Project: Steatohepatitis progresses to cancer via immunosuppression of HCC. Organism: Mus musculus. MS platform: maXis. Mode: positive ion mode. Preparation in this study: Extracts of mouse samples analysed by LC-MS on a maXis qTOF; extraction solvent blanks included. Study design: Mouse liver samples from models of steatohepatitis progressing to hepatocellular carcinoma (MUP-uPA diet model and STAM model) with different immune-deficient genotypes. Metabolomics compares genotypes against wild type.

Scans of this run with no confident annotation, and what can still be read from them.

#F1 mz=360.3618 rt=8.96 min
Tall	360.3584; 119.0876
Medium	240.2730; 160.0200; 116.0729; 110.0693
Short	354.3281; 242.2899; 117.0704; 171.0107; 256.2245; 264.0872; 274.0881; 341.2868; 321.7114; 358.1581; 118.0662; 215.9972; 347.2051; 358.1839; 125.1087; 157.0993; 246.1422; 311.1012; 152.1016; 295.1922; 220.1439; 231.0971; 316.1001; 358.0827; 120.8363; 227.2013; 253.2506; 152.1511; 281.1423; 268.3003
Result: Small ions: 125.1087 C7H13N2+, 117.0704 C9H9+.

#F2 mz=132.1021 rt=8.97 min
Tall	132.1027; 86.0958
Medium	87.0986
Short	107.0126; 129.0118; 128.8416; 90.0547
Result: Tentatively Leucine, CC(C)CC(N)C(=O)O or a related isomer (C6H13NO2, [M+H]+). Class: Carboxylic acids and derivatives. A better scan would help confirm this.
Peak formulas, by exact mass: 86.0958 C5H12N+; 90.0547 C3H8NO2+; 132.1027 precursor
Possible structures for C6H13NO2 [M+H]+ (probability): Leucine, CC(C)CC(N)C(=O)O: 0.57; Isoleucine, CCC(C)C(N)C(=O)O: 0.06; other: 0.37

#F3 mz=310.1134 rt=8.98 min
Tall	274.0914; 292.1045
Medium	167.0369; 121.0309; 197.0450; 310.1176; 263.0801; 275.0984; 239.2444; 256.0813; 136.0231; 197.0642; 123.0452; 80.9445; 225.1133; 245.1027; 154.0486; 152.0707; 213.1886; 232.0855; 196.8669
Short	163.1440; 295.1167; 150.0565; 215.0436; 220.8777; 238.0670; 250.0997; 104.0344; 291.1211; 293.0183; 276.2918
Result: Tentatively N-acetylneuraminate, CC(=O)NC1C(O)CC(O)(C(=O)O)OC1C(O)C(O)CO or a related isomer (C11H19NO9, [M+H]+).
Peak formulas, by exact mass: 104.0344 C3H6NO3+; 123.0452 C7H7O2+; 136.0231 C3H6NO5+; 150.0565 C8H8NO2+; 152.0707 C8H10NO2+; 154.0486 C7H8NO3+; 197.0450 C9H9O5+; 197.0642 C6H13O7+; 256.0813 C11H14NO6+; 274.0914 C11H16NO7+; 292.1045 C11H18NO8+
Possible structures for C11H19NO9 [M+H]+ (probability): N-acetylneuraminate, CC(=O)NC1C(O)CC(O)(C(=O)O)OC1C(O)C(O)CO: 0.34; CC(=O)NC(C(O)C(O)CO)C1OC(O)(C(=O)O)CC1O: 0.14; CC(=O)NC1C(O)CC2(OC1C(O)C(O)CO)OC2(O)O: 0.08; Aceneuramic acid, CC(=O)NC(C(O)CC(=O)C(=O)O)C(O)C(O)C(O)CO: 0.08; CC(=O)NC1C(O)CC(O)(C(=O)O)OC(C(O)CO)C1O: 0.04; other: 0.32

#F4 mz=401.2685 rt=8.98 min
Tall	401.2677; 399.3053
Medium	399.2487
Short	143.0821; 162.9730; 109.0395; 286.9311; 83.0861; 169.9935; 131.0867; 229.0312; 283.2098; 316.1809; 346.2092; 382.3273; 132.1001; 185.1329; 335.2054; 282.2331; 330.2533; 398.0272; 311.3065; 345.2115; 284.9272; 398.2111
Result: Tentative composition C23H38NaO4+. A better scan would help confirm this.

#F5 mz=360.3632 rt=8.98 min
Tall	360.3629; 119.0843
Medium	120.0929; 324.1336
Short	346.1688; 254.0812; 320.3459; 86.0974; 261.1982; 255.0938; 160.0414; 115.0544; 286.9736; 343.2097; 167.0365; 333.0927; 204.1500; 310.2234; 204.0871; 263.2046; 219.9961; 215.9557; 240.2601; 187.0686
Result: Tentative composition C25H46N+.

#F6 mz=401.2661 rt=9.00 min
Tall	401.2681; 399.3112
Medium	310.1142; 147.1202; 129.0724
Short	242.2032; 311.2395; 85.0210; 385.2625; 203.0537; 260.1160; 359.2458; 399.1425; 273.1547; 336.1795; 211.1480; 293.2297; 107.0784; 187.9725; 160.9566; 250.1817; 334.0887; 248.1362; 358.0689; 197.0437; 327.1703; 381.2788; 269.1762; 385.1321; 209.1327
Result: Tentative composition C23H38NaO4+. A better scan would help confirm this.

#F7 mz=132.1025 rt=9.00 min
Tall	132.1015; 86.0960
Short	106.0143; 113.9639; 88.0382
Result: C6H14NO2+; most likely C6H13NO2 as [M+H]+. No structure assigned.
Peak formulas, by exact mass: 86.0960 C5H12N+; 132.1015 precursor
Possible structures for C6H13NO2 [M+H]+ (probability): Isoleucine, CCC(C)C(N)C(=O)O: 0.30; Leucine, CC(C)CC(N)C(=O)O: 0.05; other: 0.65

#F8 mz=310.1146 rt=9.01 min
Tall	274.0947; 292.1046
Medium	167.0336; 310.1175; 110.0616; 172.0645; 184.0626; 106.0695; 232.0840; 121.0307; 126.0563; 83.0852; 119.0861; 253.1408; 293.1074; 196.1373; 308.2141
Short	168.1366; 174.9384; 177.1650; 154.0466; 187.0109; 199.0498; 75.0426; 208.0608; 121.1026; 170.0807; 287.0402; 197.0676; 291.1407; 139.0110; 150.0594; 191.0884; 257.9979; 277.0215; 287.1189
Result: Tentatively N-acetylneuraminate, CC(=O)NC1C(O)CC(O)(C(=O)O)OC1C(O)C(O)CO or a related isomer (C11H19NO9, [M+H]+).
Peak formulas, by exact mass: 75.0426 C3H7O2+; 83.0852 C6H11+; 110.0616 C6H8NO+; 119.0861 C9H11+; 121.1026 C9H13+; 126.0563 C6H8NO2+; 167.0336 C8H7O4+; 170.0807 C8H12NO3+; 184.0626 C8H10NO4+; 197.0676 C6H13O7+; 208.0608 C10H10NO4+; 232.0840 C9H14NO6+; 274.0947 C11H16NO7+; 292.1046 C11H18NO8+; 310.1175 precursor
Possible structures for C11H19NO9 [M+H]+ (probability): CC(=O)NC1C(O)CC2(OC1C(O)C(O)CO)OC2(O)O: 0.20; N-acetylneuraminate, CC(=O)NC1C(O)CC(O)(C(=O)O)OC1C(O)C(O)CO: 0.14; CC(=O)NC(C(O)C(O)CO)C1OC(O)(C(=O)O)CC1O: 0.08; other: 0.58

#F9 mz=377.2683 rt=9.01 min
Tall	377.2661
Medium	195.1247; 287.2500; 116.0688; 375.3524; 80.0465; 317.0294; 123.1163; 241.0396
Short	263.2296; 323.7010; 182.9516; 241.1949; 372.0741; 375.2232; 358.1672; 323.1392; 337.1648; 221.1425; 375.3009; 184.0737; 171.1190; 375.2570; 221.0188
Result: Tentative composition C23H37O4+. A better scan would help confirm this.

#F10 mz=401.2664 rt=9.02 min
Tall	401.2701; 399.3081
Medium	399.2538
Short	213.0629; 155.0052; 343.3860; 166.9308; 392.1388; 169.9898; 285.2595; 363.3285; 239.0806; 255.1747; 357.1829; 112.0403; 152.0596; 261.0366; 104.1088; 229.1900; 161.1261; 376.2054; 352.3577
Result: Tentative composition C23H38NaO4+. A better scan would help confirm this.

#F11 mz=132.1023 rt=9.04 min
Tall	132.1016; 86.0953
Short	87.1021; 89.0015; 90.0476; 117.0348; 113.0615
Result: Tentatively Leucine, CC(C)CC(N)C(=O)O or a related isomer (C6H13NO2, [M+H]+). Class: Carboxylic acids and derivatives.
Peak formulas, by exact mass: 86.0953 C5H12N+; 132.1016 precursor
Possible structures for C6H13NO2 [M+H]+ (probability): Leucine, CC(C)CC(N)C(=O)O: 0.63; Isoleucine, CCC(C)C(N)C(=O)O: 0.06; other: 0.31

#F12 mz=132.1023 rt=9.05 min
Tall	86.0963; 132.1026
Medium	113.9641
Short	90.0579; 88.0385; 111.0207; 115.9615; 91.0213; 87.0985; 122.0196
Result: Tentatively Leucine, CC(C)CC(N)C(=O)O or a related isomer (C6H13NO2, [M+H]+). A better scan would help confirm this.
Peak formulas, by exact mass: 86.0963 C5H12N+; 88.0385 C3H6NO2+; 132.1026 precursor
Possible structures for C6H13NO2 [M+H]+ (probability): Leucine, CC(C)CC(N)C(=O)O: 0.59; Isoleucine, CCC(C)C(N)C(=O)O: 0.05; other: 0.36

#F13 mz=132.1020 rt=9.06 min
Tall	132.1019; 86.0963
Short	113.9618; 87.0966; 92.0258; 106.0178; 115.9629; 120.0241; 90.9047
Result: C6H14NO2+; most likely C6H13NO2 as [M+H]+. No structure assigned. A better scan would help confirm this.
Peak formulas, by exact mass: 86.0963 C5H12N+; 132.1019 precursor
Possible structures for C6H13NO2 [M+H]+ (probability): 2-(propylamino)propanoic acid, CCCNC(C)C(=O)O: 0.09; Leucine, CC(C)CC(N)C(=O)O: 0.08; other: 0.83

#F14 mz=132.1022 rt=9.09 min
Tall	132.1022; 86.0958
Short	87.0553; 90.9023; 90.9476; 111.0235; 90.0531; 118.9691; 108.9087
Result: C6H14NO2+; most likely C6H13NO2 as [M+H]+. No structure assigned. A better scan would help confirm this.
Peak formulas, by exact mass: 86.0958 C5H12N+; 132.1022 precursor
Possible structures for C6H13NO2 [M+H]+ (probability): 2-(propylamino)propanoic acid, CCCNC(C)C(=O)O: 0.09; Leucine, CC(C)CC(N)C(=O)O: 0.08; other: 0.83

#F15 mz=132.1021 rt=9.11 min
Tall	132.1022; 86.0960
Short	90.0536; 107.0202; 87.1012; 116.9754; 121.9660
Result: Tentatively Leucine, CC(C)CC(N)C(=O)O or a related isomer (C6H13NO2, [M+H]+). Class: Carboxylic acids and derivatives.
Peak formulas, by exact mass: 86.0960 C5H12N+; 90.0536 C3H8NO2+; 132.1022 precursor
Possible structures for C6H13NO2 [M+H]+ (probability): Leucine, CC(C)CC(N)C(=O)O: 0.60; Isoleucine, CCC(C)C(N)C(=O)O: 0.09; other: 0.31

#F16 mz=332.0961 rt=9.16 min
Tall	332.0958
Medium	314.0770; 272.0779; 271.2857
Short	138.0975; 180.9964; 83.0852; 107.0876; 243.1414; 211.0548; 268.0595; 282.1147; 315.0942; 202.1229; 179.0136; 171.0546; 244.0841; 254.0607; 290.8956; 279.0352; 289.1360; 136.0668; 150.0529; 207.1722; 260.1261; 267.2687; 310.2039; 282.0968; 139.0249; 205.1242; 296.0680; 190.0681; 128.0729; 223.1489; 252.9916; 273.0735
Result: Composition C11H19NNaO9+; not identified further. Another ion of the same compound would help confirm this.
